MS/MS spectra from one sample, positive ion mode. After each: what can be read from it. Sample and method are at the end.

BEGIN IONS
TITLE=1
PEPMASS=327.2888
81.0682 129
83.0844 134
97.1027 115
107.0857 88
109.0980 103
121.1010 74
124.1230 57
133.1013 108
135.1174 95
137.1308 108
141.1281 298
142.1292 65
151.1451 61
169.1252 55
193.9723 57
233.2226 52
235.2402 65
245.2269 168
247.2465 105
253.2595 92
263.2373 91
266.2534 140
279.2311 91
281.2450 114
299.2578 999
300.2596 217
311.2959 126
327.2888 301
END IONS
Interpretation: Best ion formula, uncertain: C20H39O3+. This scan alone may not settle the call. Elutes at 10.6 min.

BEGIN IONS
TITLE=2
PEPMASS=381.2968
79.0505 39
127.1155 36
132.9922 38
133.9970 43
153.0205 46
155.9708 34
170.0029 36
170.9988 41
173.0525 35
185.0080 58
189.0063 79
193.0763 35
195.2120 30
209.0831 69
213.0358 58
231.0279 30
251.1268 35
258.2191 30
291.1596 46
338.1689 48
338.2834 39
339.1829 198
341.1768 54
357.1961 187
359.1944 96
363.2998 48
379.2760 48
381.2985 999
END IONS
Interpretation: Best ion formula, uncertain: C21H42NaO4+. This scan alone may not settle the call. Elutes at 10.6 min.

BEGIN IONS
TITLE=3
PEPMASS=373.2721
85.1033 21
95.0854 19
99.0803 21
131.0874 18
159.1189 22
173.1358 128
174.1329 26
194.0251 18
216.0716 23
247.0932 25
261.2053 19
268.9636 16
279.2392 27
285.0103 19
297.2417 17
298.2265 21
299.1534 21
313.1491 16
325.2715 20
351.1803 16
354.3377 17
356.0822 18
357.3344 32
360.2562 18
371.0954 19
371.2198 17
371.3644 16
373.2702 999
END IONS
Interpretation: Fragments with one fitting formula: 99.0803 C6H11O+, 95.0854 C7H11+. No confident formula. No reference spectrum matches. Elutes at 10.6 min.

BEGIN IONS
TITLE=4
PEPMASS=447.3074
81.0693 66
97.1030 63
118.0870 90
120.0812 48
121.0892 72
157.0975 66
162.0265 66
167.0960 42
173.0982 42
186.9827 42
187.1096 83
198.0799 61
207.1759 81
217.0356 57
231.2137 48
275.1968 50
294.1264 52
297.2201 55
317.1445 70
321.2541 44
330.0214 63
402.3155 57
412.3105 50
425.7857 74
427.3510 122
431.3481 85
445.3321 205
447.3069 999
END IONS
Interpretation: Fragments with one fitting formula: 120.0812 C8H10N+, 81.0693 C6H9+. Possible markers: 120.0812 (phenylalanine immonium). No confident formula. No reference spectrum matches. Elutes at 10.8 min.

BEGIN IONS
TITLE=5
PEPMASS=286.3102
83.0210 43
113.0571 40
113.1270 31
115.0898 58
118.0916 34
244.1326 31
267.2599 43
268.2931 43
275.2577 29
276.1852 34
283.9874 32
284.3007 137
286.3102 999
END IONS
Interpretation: Best ion formula, uncertain: C18H40NO+. This scan alone may not settle the call. Elutes at 10.8 min.

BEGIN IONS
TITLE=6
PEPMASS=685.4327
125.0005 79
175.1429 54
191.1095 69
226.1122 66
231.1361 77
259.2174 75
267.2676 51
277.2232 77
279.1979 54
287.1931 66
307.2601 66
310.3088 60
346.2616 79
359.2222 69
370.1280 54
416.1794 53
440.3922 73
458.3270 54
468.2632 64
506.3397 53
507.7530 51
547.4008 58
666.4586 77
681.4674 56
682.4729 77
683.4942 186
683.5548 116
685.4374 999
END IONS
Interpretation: Best ion formula, uncertain: C42H63NaO4P+. Another ion of the same compound would help confirm this. Elutes at 10.9 min.

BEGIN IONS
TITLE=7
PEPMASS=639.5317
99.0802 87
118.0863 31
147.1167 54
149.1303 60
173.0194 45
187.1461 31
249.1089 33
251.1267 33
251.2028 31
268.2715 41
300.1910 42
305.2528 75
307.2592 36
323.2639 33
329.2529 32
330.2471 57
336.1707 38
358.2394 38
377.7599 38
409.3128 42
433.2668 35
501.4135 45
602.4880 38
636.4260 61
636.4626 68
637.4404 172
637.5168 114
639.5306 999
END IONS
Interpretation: Fragments with one fitting formula: 147.1167 C11H15+, 118.0863 C5H12NO2+, 99.0802 C6H11O+. No confident formula. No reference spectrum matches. Elutes at 10.9 min.

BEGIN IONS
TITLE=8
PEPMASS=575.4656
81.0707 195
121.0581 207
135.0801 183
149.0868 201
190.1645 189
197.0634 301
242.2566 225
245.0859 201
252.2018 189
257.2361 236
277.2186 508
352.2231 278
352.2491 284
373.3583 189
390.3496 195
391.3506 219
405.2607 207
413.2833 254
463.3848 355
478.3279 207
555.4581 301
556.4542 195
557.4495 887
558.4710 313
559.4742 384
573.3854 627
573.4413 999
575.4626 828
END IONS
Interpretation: Best ion formula, uncertain: C36H63O5+. This scan alone may not settle the call. Much of the strong signal is not assigned to this ion. Elutes at 10.9 min.

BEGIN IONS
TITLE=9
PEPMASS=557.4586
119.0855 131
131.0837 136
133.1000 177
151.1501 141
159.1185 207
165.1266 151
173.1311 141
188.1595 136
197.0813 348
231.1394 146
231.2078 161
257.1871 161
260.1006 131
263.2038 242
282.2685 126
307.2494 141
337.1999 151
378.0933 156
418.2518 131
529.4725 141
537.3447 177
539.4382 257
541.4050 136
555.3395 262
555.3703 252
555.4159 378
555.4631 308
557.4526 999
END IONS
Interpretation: Best ion formula, uncertain: C36H61O4+. This scan alone may not settle the call. Elutes at 11.0 min.

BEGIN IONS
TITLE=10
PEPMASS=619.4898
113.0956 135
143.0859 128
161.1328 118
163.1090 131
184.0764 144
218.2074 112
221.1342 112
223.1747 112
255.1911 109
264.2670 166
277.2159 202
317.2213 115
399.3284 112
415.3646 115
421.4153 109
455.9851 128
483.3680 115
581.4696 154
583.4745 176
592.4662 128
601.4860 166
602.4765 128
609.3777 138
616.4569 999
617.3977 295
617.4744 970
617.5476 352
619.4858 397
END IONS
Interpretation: Best ion formula, uncertain: C38H67O6+. This scan alone may not settle the call. Much of the strong signal is not assigned to this ion. Elutes at 11.0 min.

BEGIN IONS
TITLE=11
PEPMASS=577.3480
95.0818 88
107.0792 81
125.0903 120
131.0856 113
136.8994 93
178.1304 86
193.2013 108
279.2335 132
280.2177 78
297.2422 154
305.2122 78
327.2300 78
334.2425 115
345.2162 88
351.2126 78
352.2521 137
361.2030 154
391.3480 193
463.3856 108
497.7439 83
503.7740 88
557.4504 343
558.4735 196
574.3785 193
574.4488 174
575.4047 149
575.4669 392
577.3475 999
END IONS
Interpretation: Best ion formula, uncertain: C34H50NaO6+. Another ion of the same compound would help confirm this. Elutes at 11.0 min.

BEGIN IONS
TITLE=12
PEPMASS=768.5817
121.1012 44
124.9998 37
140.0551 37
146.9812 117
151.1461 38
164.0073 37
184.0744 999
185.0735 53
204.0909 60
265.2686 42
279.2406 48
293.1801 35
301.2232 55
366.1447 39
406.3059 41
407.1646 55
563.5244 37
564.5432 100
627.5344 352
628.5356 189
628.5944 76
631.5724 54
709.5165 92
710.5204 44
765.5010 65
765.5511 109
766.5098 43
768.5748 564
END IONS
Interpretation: Best ion formula, uncertain: C44H81NO7P+. The selected precursor is its M+2 isotope peak. Elutes at 11.0 min.

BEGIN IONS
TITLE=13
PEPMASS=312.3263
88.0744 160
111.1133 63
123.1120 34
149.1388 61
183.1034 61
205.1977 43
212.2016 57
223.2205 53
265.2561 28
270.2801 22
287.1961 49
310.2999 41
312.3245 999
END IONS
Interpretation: The ion is C20H42NO+. This scan alone may not settle the call. Elutes at 11.0 min.

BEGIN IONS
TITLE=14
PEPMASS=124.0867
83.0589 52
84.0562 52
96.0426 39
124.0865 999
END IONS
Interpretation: The ion is C6H10N3+. This scan alone may not settle the call. Elutes at 11.1 min.

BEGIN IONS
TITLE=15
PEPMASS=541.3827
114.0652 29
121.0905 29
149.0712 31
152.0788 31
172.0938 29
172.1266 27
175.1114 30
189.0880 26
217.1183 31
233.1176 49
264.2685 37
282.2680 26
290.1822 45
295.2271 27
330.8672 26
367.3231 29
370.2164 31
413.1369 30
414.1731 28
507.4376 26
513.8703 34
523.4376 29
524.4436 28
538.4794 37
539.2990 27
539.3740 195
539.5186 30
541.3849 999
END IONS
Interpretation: Fragments with one fitting formula: 114.0652 C4H8N3O+. No confident formula. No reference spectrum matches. Elutes at 11.1 min.

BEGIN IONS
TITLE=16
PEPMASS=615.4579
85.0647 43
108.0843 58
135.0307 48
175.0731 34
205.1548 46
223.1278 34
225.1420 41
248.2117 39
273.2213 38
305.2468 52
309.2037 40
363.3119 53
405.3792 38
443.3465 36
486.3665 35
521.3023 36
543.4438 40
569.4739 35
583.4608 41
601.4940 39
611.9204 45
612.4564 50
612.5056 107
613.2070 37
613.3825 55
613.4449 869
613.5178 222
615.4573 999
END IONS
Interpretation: Best ion formula, uncertain: C36H64NaO6+. This scan alone may not settle the call. Elutes at 11.2 min.

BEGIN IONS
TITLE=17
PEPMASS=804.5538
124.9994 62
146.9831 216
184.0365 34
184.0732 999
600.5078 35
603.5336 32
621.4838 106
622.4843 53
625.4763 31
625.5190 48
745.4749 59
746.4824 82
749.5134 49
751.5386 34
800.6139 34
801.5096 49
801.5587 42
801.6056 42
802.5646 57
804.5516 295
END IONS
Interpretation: Probably PC 38:7, C46H78NO8P, as [M+H]+. Elutes at 11.3 min.
Peak formulas, by exact mass: 804.5516 = C46H79NO8P+ (precursor); 745.4749 = C43H70O8P+ loss of C3H9N; 625.5190 = C41H69O4+; 184.0732 = C5H15NO4P+; 146.9831 = C4H4O4P+; 124.9994 = C2H6O4P+

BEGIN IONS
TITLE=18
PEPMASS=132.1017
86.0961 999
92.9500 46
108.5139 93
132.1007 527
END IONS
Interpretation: Tentatively Leucine, CC(C)CC(N)C(=O)O or a related isomer (C6H13NO2, [M+H]+). This scan alone may not settle the call. Elutes at 11.3 min.
Structure candidates for C6H13NO2 [M+H]+, most likely first: 52% Leucine, CC(C)CC(N)C(=O)O; 8% Isoleucine, CCC(C)C(N)C(=O)O; 40% something else
Peak formulas, by exact mass: 132.1007 = C6H14NO2+ (precursor); 86.0961 = C5H12N+ loss of CH2O2

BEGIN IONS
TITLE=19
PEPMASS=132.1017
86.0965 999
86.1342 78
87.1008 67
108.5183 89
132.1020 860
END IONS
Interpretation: Likely formula C6H13NO2 ([M+H]+, ion C6H14NO2+). Likely class: Carboxylic acids and derivatives. Elutes at 11.4 min.
Structure candidates for C6H13NO2 [M+H]+, most likely first: 28% Leucine, CC(C)CC(N)C(=O)O; 8% Isoleucine, CCC(C)C(N)C(=O)O; 64% something else
Peak formulas, by exact mass: 132.1020 = C6H14NO2+ (precursor); 86.0965 = C5H12N+ loss of CH2O2

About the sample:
Organism: Mus musculus
Acquired on: maXis
Preparation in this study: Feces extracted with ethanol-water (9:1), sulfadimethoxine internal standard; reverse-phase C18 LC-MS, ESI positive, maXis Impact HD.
Material: feces
Antibiotics: none
Extract: ethanol-water (9:1)
Strain: C57Bl/6
Method: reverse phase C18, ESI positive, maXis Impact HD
Treatment: high-fat diet
Health: HCC
Time: 11 months
Data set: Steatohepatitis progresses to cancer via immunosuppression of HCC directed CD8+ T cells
